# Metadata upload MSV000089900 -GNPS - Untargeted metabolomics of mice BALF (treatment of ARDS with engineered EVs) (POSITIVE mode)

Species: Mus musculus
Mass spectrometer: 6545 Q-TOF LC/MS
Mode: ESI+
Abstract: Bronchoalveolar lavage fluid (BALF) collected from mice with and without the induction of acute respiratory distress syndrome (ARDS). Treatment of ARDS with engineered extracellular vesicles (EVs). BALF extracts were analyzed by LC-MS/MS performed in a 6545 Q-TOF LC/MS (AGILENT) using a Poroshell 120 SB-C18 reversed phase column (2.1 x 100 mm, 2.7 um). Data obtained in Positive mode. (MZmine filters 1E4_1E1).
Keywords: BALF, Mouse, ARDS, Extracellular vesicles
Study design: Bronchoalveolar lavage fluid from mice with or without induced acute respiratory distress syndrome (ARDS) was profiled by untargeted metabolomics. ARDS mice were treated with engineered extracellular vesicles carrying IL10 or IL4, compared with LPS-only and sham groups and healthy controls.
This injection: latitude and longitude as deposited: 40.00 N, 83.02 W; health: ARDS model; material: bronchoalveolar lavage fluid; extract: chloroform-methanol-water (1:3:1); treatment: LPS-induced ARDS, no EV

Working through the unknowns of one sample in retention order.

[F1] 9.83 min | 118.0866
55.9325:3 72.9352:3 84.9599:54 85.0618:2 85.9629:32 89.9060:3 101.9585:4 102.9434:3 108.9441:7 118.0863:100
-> Likely inorganic or metal-containing ion.

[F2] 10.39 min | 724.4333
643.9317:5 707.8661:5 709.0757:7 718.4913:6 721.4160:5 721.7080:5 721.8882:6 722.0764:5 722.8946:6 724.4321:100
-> Unassigned.

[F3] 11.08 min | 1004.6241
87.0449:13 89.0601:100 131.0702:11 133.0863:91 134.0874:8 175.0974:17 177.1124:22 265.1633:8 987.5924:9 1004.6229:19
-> Main product ions: 133.0863 C6H13O3+, 89.0601 C4H9O2+. Likely OCCOCCOCCOCCOCCOCCOCCOCCOCCOCCOCCOCCOCCOCCOCCOCCOCCOCCOCCOCCOCCOCCO (C44H90O23, [M+NH4]+). Class: Organooxygen compounds.
Candidates for C44H90O23 [M+NH4]+, with the chance of each: OCCOCCOCCOCCOCCOCCOCCOCCOCCOCCOCCOCCOCCOCCOCCOCCOCCOCCOCCOCCOCCOCCO (72%); none of these (28%)

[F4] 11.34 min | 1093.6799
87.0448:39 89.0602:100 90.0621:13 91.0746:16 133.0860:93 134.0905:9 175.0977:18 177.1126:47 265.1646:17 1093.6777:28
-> [M+NH4]+ of C48H98O25; best candidate, uncertain: OCCOCCOCCOCCOCCOCCOCCOCCOCCOCCOCCOCCOCCOCCOCCOCCOCCOCCOCCOCCOCCOCCOCCOCCO. The selected precursor is its M+1 isotope peak.

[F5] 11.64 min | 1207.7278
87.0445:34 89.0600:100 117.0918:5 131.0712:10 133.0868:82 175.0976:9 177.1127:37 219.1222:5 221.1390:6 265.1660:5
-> Tentative composition C54H111O28+. This ion alone may not settle the call.

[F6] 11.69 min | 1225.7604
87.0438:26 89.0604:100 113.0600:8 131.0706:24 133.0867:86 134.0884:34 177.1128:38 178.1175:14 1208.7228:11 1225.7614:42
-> Tentative composition C54H114NO28+. The selected precursor is its M+1 isotope peak.

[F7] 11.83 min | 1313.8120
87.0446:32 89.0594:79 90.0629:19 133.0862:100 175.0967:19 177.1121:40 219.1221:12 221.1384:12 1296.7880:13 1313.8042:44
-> Tentative composition C58H122NO30+. The selected precursor is its M+1 isotope peak.

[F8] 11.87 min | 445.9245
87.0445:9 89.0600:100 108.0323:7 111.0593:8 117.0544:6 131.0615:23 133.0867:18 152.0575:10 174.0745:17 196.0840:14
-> Unknown.
